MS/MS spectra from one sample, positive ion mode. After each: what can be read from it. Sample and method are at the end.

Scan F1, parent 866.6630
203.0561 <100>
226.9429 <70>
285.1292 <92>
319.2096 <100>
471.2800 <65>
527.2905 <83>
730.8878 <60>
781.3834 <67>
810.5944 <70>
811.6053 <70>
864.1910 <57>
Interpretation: Best ion formula, uncertain: C48H93NNaO10+. It comes off at 17.6 min.

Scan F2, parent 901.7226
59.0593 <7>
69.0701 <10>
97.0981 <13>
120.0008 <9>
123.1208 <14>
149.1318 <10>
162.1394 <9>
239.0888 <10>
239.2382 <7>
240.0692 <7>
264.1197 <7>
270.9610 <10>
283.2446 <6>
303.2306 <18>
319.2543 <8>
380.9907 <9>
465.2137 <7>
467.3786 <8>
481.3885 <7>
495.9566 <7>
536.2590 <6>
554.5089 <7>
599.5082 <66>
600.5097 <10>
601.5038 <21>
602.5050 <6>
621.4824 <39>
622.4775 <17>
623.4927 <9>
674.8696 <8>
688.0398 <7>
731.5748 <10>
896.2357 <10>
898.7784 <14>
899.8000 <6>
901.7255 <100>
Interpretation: Ion formula C57H98NaO6+; adduct and structure open. Another ion of the same compound would help confirm this. It comes off at 20.8 min.

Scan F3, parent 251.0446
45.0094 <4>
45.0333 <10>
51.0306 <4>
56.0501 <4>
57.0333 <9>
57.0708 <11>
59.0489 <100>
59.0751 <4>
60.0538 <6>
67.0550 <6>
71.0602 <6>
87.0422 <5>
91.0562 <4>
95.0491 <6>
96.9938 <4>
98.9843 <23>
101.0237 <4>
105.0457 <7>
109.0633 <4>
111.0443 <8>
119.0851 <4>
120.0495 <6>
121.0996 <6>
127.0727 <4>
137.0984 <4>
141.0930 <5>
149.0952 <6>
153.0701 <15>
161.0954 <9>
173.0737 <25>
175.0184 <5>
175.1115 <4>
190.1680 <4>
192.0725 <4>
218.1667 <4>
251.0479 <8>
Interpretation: Best ion formula, uncertain: C9H12N2NaO3S+. Estimated probability 0.68. It comes off at 21.6 min.
Peaks: 251.0479 = C9H12N2NaO3S+ (precursor); 175.0184 = C8H8NaOS+; 119.0851 = C9H11+; 111.0443 = C6H7O2+; 101.0237 = C4H5O3+; 95.0491 = C6H7O+; 71.0602 = C3H7N2+; 67.0550 = C5H7+; 59.0489 = C3H7O+; 57.0708 = C4H9+; 57.0333 = C3H5O+; 45.0333 = C2H5O+
Possible structures for C9H12N2O3S [M+Na]+ (probability): 0.08 ethyl 2-acetamido-4-methyl-1,3-thiazole-5-carboxylate, CCOC(=O)c1sc(NC(C)=O)nc1C; 0.05 ethyl 2-(2-acetamido-1,3-thiazol-4-yl)acetate, CCOC(=O)Cc1csc(NC(C)=O)n1; 0.87 none of these

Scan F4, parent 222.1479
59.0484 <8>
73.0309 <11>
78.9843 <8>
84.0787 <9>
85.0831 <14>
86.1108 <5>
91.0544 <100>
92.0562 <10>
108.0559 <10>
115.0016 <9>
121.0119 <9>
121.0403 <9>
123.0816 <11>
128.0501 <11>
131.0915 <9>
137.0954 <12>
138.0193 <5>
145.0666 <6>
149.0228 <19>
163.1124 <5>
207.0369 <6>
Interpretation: Best ion formula, uncertain: C13H20NO2+. Estimated probability 0.80. It comes off at 18.8 min.
Peaks: 163.1124 = C11H15O+; 137.0954 = C9H13O+; 91.0544 = C7H7+; 59.0484 = C3H7O+

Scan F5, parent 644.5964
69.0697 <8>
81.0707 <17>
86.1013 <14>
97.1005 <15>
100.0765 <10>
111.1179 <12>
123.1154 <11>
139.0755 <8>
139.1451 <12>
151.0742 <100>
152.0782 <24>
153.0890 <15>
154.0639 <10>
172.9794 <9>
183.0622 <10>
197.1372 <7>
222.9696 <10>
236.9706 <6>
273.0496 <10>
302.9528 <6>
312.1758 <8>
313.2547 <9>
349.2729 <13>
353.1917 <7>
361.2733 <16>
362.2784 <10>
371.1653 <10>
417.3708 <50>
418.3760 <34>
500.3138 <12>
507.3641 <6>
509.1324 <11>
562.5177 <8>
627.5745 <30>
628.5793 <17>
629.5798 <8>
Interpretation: Best ion formula, uncertain: C42H78NO3+. Another ion of the same compound would help confirm this. Estimated probability 0.58. It comes off at 20.9 min.
Peaks: 628.5793 = C42H76O3+•; 562.5177 = C36H68NO3+; 417.3708 = C28H49O2+; 361.2733 = C23H37O3+; 349.2729 = C22H37O3+; 154.0639 = C11H8N+; 151.0742 = C9H11O2+; 139.0755 = C8H11O2+; 97.1005 = C7H13+; 81.0707 = C6H9+; 69.0697 = C5H9+

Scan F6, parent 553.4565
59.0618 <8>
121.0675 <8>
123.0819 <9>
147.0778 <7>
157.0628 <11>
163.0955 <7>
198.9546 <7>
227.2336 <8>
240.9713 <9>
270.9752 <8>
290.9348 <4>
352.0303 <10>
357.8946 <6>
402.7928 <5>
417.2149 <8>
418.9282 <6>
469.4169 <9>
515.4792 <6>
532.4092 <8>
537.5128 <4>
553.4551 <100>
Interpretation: Best ion formula, uncertain: C35H62NaO3+. Another ion of the same compound would help confirm this. It comes off at 20.1 min.

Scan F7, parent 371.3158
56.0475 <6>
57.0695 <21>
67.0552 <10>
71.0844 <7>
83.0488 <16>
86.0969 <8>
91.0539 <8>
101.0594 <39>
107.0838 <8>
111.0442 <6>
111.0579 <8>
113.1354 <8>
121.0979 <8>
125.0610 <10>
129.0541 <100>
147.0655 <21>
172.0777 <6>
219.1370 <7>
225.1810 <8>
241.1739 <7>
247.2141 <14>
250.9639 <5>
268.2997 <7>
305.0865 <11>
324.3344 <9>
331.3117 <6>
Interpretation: Fragments with one fitting formula: 111.0442 C6H7O2+, 101.0594 C5H9O2+, 91.0539 C7H7+, 86.0969 C5H12N+, 57.0695 C4H9+. It comes off at 24.3 min.

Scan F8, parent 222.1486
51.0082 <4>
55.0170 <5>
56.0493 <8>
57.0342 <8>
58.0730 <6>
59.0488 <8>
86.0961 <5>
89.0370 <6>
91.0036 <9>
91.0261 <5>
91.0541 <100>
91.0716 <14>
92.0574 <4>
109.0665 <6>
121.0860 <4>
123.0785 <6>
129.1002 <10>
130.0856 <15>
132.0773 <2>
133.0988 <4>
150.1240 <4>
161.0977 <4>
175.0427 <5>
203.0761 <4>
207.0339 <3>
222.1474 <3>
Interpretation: Candidate ion formulas, none certain: C13H20NO2+, score 0.26. Fragments with one fitting formula: 91.0541 C7H7+, 59.0488 C3H7O+, 57.0342 C3H5O+, 56.0493 C3H6N+. Often a marker: 91.0541 (benzyl or tropylium); isomers are possible. It comes off at 23.8 min.

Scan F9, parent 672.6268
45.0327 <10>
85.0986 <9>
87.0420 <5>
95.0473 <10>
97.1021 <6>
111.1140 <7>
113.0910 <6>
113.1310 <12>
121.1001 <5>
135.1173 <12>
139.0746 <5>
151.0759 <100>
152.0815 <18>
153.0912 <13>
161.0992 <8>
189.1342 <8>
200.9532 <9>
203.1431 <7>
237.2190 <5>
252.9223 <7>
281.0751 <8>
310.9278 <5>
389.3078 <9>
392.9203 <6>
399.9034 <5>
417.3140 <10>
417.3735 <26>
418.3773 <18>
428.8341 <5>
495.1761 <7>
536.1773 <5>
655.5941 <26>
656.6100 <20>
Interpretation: Best ion formula, uncertain: C44H82NO3+. This scan alone may not settle the call. Estimated probability 0.79. It comes off at 21.3 min.
Peaks: 656.6100 = C44H80O3+•; 417.3735 = C28H49O2+; 203.1431 = C14H19O+; 153.0912 = C9H13O2+; 151.0759 = C9H11O2+; 139.0746 = C8H11O2+; 135.1173 = C10H15+; 121.1001 = C9H13+; 45.0327 = C2H5O+
Possible structures for C44H78O3 [M+NH4]+ (probability): 0.10 CCCCCCCCCCCCCCCC(=O)Oc1cc2c(c(C)c1C)OC(C)C(CCCC(C)CCCC(C)CCCC(C)C)C2; 0.09 CCCCCCCCCCCCCCCC(=O)Oc1cc2c(c(C)c1C)OC(C)(CCCC(C)CCCC(C)CCCC(C)C)CC2; 0.81 none of these

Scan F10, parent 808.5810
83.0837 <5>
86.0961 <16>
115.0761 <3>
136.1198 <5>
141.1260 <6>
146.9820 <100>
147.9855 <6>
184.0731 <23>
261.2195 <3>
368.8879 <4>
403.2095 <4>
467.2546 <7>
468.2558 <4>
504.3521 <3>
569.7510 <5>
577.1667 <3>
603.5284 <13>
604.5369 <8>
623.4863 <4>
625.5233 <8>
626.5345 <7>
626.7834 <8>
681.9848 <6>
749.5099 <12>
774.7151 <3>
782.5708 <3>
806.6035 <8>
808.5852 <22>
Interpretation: Best ion formula, uncertain: C44H84NNaO8P+. Class: Glycerophospholipids. Estimated probability 0.77. It comes off at 16.9 min.
Peaks: 808.5852 = C44H84NNaO8P+ (precursor); 749.5099 = C41H75NaO8P+; 467.2546 = C23H41NaO6P+; 146.9820 = C2H5NaO4P+; 86.0961 = C5H12N+

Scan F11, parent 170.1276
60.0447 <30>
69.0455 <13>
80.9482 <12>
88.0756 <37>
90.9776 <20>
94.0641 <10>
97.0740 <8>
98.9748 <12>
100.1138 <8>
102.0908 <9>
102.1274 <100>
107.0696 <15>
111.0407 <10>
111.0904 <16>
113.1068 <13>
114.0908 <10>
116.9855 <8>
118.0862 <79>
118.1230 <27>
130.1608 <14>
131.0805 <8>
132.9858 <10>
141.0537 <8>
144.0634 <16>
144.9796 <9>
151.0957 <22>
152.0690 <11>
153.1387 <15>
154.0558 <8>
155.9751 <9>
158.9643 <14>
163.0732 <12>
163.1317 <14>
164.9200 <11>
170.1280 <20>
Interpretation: Best ion formula, uncertain: C8H16N3O+. Much of the strong signal is not assigned to this ion. It comes off at 29.7 min.

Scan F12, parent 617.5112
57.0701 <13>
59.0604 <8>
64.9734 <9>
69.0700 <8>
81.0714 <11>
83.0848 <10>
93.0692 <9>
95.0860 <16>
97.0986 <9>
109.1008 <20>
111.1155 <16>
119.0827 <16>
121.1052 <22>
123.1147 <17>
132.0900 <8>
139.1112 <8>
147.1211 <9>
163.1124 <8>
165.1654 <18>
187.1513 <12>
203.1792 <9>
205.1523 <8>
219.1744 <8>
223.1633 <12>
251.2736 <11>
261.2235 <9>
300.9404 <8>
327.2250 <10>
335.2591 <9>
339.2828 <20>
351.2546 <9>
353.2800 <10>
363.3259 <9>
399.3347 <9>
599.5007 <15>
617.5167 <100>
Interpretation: Ion formula C39H69O5+; adduct and structure open. It comes off at 17.4 min.

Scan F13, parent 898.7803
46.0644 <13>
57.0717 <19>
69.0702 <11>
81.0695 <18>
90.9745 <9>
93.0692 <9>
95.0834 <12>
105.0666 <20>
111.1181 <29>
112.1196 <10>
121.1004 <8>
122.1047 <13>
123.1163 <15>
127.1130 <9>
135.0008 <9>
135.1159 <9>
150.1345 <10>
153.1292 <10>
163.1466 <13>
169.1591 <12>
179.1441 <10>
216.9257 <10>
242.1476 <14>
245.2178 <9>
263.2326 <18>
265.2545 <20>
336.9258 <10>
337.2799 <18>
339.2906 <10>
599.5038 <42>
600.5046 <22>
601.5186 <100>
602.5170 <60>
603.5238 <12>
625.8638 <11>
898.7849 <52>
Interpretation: Ion formula C57H104NO6+; adduct and structure open. It comes off at 21.1 min.

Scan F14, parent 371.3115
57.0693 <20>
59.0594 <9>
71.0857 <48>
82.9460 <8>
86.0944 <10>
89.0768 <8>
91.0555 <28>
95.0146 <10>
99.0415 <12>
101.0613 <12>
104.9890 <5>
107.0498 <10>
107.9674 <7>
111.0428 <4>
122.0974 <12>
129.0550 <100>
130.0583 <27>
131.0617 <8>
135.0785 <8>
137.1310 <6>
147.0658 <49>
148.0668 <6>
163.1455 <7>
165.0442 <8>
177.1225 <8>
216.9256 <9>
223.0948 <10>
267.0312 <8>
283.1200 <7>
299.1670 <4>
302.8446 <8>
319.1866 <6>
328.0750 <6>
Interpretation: Ion formula C22H43O4+; adduct and structure open. This scan alone may not settle the call. Estimated probability 0.96. It comes off at 23.6 min.
Peaks: 147.0658 = C6H11O4+; 129.0550 = C6H9O3+; 107.0498 = C7H7O+; 71.0857 = C5H11+; 57.0693 = C4H9+

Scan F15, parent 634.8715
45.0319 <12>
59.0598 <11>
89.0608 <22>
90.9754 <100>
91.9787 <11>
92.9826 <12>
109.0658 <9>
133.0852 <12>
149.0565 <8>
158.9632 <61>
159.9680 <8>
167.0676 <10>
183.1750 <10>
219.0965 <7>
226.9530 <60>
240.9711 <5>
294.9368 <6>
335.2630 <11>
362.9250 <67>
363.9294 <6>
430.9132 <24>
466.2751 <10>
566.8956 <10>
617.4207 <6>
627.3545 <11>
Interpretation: Likely inorganic or metal-containing ion. Estimated probability 0.80. It comes off at 27.6 min.

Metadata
Organism: Nepenthes x ventrata
Acquired on: Bruker Daltonics maXis series
Preparation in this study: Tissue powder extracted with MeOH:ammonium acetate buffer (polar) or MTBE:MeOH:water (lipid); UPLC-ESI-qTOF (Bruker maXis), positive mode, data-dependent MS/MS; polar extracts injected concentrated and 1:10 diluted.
Sample metadata: time: 0 h; extract: non-polar (MTBE); treatment: untreated (no prey); material: pitcher tissue; method: diluted 1:10 injection, positive mode
Project: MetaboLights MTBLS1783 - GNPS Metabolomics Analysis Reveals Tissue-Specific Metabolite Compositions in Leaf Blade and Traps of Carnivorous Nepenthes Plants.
